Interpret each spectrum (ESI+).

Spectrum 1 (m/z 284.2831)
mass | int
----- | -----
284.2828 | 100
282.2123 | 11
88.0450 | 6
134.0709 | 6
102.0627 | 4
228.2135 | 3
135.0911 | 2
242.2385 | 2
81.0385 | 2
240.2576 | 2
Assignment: Unassigned. Retention time: 5.0 min.

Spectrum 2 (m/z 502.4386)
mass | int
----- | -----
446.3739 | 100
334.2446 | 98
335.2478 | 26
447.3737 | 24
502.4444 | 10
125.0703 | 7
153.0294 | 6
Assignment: Neutral losses: C4H8 to 446.3739. Low-mass fragments fit 153.0294 C6H5N2O3+. Retention time: 5.2 min.

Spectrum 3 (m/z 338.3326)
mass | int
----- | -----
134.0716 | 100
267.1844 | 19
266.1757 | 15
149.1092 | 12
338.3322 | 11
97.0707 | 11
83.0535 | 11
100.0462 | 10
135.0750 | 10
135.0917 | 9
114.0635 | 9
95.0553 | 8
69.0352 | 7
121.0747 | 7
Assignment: Low-mass fragments fit 135.0917 C8H11N2+, 134.0716 C7H8N3+. Retention time: 5.9 min.

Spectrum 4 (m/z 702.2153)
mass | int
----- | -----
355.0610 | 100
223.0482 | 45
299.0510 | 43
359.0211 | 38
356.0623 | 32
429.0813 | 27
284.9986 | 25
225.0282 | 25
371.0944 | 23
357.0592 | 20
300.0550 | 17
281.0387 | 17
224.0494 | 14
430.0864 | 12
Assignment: Ranked ion formulas (unconfirmed): C32H36N3O15+ (score 0.27, explains 95%). Retention time: 6.3 min.

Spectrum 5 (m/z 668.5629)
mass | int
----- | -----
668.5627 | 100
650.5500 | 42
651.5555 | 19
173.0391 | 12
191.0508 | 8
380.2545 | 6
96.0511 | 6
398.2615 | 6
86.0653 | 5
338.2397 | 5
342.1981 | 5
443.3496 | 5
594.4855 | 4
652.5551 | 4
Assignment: Best ion formula, uncertain: C43H74NO4+. This scan alone may not settle the call. Retention time: 7.7 min.

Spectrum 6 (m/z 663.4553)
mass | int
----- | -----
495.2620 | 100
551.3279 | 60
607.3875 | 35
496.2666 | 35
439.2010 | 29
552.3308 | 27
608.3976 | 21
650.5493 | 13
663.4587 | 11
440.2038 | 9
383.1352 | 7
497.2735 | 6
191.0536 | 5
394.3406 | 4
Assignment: The ion is C42H64O4P+. This scan alone may not settle the call. Retention time: 7.9 min.

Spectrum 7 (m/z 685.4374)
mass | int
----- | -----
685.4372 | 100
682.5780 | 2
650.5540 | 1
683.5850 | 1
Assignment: The ion is C42H63NaO4P+. This ion alone may not settle the call. Retention time: 7.9 min.

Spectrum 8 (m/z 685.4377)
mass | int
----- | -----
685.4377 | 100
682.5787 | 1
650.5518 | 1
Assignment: The ion is C42H63NaO4P+. This ion alone may not settle the call. Retention time: 8.0 min.

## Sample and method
Mass spectrometer: impact HD
Study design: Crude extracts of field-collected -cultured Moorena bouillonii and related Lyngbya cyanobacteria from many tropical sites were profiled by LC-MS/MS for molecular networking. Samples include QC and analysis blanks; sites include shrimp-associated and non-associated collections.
This injection: run type: pooled QC
Title: Moorena bouillonii extracts
Tags: Cyanobacterium, Moorena bouillonii
Repository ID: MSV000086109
